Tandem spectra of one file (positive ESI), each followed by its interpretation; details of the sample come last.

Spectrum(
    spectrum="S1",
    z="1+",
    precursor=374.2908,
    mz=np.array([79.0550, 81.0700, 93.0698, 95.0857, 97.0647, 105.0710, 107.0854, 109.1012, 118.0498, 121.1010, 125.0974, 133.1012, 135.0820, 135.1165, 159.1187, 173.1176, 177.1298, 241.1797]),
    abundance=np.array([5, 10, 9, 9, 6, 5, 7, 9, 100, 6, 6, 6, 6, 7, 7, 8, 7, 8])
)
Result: The ion is C20H40NO5+. This scan alone may not settle the call. (p = 0.91). RT = 296 s

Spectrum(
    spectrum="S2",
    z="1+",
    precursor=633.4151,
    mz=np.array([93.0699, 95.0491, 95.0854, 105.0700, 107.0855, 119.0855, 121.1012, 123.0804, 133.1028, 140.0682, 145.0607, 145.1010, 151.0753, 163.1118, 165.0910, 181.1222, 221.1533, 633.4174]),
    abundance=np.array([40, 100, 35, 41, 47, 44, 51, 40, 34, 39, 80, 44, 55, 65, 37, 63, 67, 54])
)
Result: Fragments: 221.1533 C14H21O2+, 95.0491 C6H7O+. Best ion formula, uncertain: C40H57O6+. (p = 0.64). RT = 296 s

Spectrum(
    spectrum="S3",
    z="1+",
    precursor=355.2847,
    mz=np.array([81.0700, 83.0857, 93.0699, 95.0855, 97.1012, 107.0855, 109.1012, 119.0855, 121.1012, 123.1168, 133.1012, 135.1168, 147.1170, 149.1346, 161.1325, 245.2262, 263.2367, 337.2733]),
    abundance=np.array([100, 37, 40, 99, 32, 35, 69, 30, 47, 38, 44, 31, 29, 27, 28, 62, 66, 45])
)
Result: Precursor loses H2O to 337.2733. Main product ions: 337.2733 C21H37O3+, 263.2367 C18H31O+, 245.2262 C18H29+, 109.1012 C8H13+, 95.0855 C7H11+, 81.0700 C6H9+. Ion C21H39O4+, likely [M+H]+ of C21H38O4; structure open. (p = 0.94). RT = 297 s

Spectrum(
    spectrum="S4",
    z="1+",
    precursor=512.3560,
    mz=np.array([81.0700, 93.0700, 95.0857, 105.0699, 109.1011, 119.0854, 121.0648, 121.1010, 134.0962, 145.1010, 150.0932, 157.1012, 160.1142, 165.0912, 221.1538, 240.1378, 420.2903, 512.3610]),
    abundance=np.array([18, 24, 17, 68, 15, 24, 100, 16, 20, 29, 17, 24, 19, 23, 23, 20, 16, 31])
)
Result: By mass alone: 157.1012 C12H13+, 145.1010 C11H13+, 119.0854 C9H11+, 105.0699 C8H9+, 93.0700 C7H9+. Formula: undetermined. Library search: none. RT = 304 s

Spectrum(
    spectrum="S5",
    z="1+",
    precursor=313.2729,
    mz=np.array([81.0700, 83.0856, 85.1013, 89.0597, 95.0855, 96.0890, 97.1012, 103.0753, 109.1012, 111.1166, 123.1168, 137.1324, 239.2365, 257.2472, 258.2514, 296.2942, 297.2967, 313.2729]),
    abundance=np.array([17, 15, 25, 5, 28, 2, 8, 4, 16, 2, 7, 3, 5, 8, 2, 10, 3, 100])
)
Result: Main product ions: 95.0855 C7H11+, 85.1013 C6H13+, 81.0700 C6H9+. A weak lead: MG 16:0, C19H38O4, [M+H-H2O]+. (p = 0.52). RT = 309 s

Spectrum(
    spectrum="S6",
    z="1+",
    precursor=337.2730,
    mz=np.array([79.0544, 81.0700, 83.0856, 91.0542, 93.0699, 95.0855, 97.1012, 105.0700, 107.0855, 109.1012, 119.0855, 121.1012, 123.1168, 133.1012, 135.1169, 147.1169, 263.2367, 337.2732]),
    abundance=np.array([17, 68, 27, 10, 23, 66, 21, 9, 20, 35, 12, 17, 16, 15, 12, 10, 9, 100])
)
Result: Fragments: 109.1012 C8H13+, 97.1012 C7H13+, 95.0855 C7H11+, 93.0699 C7H9+, 83.0856 C6H11+, 81.0700 C6H9+. A weak lead: MG 18:2, C21H38O4, [M+H-H2O]+. (p = 0.58). RT = 311 s

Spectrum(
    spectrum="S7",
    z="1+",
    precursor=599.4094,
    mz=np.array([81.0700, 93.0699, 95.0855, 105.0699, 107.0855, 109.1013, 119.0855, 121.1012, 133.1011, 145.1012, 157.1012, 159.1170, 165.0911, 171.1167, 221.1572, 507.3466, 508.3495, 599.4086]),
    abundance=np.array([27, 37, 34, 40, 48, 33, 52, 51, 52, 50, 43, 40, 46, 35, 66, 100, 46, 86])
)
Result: Best ion formula, uncertain: C40H55O4+. This scan alone may not settle the call. (p = 0.75). RT = 312 s

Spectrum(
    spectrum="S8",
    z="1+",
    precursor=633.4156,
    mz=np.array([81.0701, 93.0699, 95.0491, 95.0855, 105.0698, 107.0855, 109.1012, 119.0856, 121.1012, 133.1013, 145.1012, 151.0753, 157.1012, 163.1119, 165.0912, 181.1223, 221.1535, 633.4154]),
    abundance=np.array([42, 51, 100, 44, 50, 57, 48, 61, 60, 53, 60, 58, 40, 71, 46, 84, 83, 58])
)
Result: Best ion formula, uncertain: C40H57O6+. (p = 0.64). RT = 313 s

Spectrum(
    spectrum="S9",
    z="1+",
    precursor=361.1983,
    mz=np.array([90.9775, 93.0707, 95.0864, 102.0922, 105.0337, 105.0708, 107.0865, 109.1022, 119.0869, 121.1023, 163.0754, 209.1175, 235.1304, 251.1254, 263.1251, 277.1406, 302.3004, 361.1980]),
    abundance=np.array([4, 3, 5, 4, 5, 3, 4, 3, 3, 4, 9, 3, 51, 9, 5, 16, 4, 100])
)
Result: Fragment formulas: 277.1406 C14H22NaO4+, 263.1251 C13H20NaO4+, 251.1254 C12H20NaO4+, 235.1304 C12H20NaO3+, 163.0754 C10H11O2+, 105.0337 C7H5O+. Ion C19H30NaO5+, likely [M+Na]+ of C19H30O5; structure open. (p = 0.73). RT = 316 s

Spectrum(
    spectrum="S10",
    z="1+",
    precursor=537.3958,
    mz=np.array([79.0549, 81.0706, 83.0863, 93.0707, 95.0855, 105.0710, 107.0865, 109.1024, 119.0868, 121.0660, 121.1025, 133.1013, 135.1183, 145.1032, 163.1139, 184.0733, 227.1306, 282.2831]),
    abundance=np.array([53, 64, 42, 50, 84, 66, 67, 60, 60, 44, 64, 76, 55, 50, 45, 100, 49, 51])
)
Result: By mass alone: 107.0865 C8H11+, 95.0855 C7H11+, 93.0707 C7H9+, 81.0706 C6H9+, 79.0549 C6H7+. Formula: undetermined. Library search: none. RT = 316 s

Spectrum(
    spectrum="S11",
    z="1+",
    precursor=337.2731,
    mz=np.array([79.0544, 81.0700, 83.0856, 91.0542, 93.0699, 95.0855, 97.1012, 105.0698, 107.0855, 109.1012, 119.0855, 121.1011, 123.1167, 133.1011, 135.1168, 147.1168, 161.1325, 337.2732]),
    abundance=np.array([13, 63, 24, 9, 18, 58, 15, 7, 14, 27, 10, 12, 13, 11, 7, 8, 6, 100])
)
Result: Assigned ions: 109.1012 C8H13+, 95.0855 C7H11+, 81.0700 C6H9+. A weak lead: MG 18:2, C21H38O4, [M+H-H2O]+. (p = 0.58). RT = 317 s

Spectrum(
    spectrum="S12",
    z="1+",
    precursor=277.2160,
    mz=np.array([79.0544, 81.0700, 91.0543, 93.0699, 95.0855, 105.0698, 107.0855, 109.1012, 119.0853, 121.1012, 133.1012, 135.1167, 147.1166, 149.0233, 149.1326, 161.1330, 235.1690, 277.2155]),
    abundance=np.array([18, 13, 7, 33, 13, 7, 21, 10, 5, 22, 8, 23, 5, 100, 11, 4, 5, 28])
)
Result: Fragment formulas: 135.1167 C10H15+, 93.0699 C7H9+. The ion is C18H29O2+. Class: Fatty Acyls. (p = 1.00). RT = 319 s

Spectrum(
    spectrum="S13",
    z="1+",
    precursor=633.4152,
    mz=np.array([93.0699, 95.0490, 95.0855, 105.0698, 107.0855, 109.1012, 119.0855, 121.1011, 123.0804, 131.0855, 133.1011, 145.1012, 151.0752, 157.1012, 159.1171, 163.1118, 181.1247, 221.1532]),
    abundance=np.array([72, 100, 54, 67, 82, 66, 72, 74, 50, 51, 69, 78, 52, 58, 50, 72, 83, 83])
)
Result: Fragment formulas: 221.1532 C14H21O2+, 95.0490 C6H7O+. Best ion formula, uncertain: C40H57O6+. (p = 0.64). RT = 319 s

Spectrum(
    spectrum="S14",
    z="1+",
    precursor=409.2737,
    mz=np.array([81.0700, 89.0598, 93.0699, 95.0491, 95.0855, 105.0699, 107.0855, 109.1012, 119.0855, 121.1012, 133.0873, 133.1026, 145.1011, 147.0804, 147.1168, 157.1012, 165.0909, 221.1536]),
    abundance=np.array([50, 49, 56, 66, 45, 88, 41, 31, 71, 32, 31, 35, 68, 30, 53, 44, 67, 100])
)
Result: Peaks explained: 221.1536 C14H21O2+, 165.0909 C10H13O2+, 145.1011 C11H13+, 119.0855 C9H11+, 105.0699 C8H9+, 95.0491 C6H7O+. Ion C27H37O3+, likely [M+H]+ of C27H36O3; structure open. (p = 0.81). RT = 321 s.
Ranked candidates for C27H36O3 [M+H]+: Apo-10'-violaxanthal, CC(C=CC=O)=CC=CC=C(C)C=CC=C(C)C=CC12OC1(C)CC(O)CC2(C)C, p=0.23; CC(C=CC=O)=CC=CC=C(C)C=CC=C(C)C1C=C2C(C)(C)CC(O)CC2(C)O1 (in silico), p=0.05; CC(=O)CCCC(C)(C)C(=O)C=CC(C)=CC=CC(C)=CC=CC=C(C)C=CC=O, p=0.03; none of these, p=0.69

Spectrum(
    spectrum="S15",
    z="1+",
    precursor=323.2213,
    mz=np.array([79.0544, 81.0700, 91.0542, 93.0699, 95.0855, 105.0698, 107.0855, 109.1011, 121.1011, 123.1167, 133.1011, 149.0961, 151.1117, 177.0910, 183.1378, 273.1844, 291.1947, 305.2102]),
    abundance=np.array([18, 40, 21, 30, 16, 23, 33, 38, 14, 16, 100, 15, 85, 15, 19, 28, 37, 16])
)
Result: Precursor loses H2O to 305.2102, CH4O to 291.1947. Fragment formulas: 151.1117 C10H15O+, 109.1011 C8H13+, 81.0700 C6H9+. A weak lead: FA 18:4;O2 methyl ester, C19H30O4, [M+H]+. (p = 0.51). RT = 322 s

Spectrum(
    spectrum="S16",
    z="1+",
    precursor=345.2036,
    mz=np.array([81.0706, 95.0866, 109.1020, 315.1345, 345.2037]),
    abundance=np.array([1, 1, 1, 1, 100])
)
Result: Fragments: 109.1020 C8H13+, 81.0706 C6H9+. The ion is C19H30NaO4+. RT = 323 s

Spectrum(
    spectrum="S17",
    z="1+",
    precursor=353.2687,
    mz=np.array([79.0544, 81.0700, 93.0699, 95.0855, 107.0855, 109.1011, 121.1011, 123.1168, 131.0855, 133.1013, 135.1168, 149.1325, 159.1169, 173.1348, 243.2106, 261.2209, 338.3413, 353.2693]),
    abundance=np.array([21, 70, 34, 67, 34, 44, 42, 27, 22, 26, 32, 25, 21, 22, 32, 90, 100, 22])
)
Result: Main product ions: 261.2209 C18H29O+, 81.0700 C6H9+. The ion is C21H37O4+. (p = 1.00). RT = 324 s

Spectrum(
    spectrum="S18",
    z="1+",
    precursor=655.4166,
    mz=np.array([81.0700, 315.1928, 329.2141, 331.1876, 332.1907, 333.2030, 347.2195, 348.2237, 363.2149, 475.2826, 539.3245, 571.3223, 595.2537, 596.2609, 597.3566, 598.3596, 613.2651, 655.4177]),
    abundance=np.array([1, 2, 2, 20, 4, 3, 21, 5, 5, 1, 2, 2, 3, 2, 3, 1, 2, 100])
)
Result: Best ion formula, uncertain: C37H60NaO8+. Another ion of the same compound would help confirm this. (p = 0.62). RT = 332 s

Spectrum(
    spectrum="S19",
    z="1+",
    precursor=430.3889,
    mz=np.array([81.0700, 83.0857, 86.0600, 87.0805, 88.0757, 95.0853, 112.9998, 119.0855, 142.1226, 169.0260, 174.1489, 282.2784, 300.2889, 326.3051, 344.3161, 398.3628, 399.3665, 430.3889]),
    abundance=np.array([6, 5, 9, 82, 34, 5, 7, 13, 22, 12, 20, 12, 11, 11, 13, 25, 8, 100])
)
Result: Precursor loses CH4O to 398.3628. Fragment formulas: 398.3628 C24H48NO3+, 88.0757 C4H10NO+, 87.0805 C5H11O+. Best ion formula, uncertain: C25H52NO4+. (p = 0.59). RT = 335 s

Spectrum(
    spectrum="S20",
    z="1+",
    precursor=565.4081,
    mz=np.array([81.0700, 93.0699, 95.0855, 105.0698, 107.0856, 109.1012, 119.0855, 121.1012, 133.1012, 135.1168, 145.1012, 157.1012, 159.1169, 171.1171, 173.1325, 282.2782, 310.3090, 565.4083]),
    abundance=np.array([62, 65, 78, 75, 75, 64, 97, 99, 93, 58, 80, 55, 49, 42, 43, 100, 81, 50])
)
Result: Fragment formulas: 145.1012 C11H13+, 119.0855 C9H11+, 105.0698 C8H9+, 95.0855 C7H11+. Ion C40H53O2+, likely [M+H]+ of C40H52O2; structure open. (p = 0.77). RT = 336 s.
Ranked candidates for C40H52O2 [M+H]+: Alloxanthin, CC(C#CC1=C(C)CC(O)CC1(C)C)=CC=CC(C)=CC=CC=C(C)C=CC=C(C)C#CC1=C(C)CC(O)CC1(C)C, p=0.15; none of these, p=0.85

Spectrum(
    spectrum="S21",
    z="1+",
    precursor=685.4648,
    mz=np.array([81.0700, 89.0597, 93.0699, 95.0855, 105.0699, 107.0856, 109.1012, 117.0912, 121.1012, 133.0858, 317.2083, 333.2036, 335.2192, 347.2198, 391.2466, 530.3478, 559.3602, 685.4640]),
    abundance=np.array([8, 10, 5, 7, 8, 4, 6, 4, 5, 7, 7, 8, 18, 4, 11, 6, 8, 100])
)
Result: Assigned ions: 335.2192 C18H32NaO4+, 333.2036 C18H30NaO4+, 105.0699 C8H9+, 81.0700 C6H9+. Best ion formula, uncertain: C39H66NaO8+. (p = 0.63). RT = 339 s

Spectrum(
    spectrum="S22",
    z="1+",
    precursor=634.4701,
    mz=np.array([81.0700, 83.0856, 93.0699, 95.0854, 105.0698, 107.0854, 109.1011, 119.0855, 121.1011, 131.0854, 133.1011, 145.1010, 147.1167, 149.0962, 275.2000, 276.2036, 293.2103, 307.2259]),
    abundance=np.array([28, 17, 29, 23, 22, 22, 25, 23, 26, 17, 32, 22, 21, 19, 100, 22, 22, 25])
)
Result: Fragment formulas: 307.2259 C19H31O3+, 275.2000 C18H27O2+, 109.1011 C8H13+, 95.0854 C7H11+, 93.0699 C7H9+, 81.0700 C6H9+. Best ion formula, uncertain: C37H64NO7+. (p = 0.60). RT = 345 s

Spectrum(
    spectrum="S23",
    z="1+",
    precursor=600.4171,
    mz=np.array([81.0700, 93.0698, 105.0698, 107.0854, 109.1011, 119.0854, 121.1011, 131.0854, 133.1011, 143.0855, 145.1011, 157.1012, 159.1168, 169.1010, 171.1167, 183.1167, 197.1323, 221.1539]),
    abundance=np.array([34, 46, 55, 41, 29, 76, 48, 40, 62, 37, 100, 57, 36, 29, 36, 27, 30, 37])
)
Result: Best ion formula, uncertain: C40H55O4+. The selected precursor is its M+1 isotope peak. (p = 0.63). RT = 346 s

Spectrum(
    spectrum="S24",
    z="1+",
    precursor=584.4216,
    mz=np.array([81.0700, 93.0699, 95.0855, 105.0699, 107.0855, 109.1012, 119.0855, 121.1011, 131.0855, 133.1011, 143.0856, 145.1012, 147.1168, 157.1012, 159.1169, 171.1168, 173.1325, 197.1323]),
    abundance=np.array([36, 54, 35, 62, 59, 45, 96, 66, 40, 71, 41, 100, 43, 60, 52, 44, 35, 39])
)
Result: By mass alone: 157.1012 C12H13+, 145.1012 C11H13+, 119.0855 C9H11+, 107.0855 C8H11+, 105.0699 C8H9+. Formula: undetermined. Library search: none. RT = 346 s

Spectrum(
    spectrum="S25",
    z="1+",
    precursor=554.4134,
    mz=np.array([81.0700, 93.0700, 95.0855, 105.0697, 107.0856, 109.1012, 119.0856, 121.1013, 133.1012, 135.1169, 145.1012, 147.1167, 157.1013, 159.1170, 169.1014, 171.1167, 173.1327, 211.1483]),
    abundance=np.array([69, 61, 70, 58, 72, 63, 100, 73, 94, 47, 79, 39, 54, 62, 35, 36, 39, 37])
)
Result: By mass alone: 145.1012 C11H13+, 119.0856 C9H11+, 107.0856 C8H11+, 95.0855 C7H11+, 81.0700 C6H9+. Formula: undetermined. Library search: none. RT = 347 s

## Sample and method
Organism or sample type: Zea mays with Bacillus subtilis
Acquired on: Q-Exactive
Preparation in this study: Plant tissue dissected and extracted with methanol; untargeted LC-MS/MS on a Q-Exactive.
Extract: methanol
Treatment: Bacillus subtilis inoculation
Material: corn plant tissue
Title: Corn-Bacillus Interaction V
MassIVE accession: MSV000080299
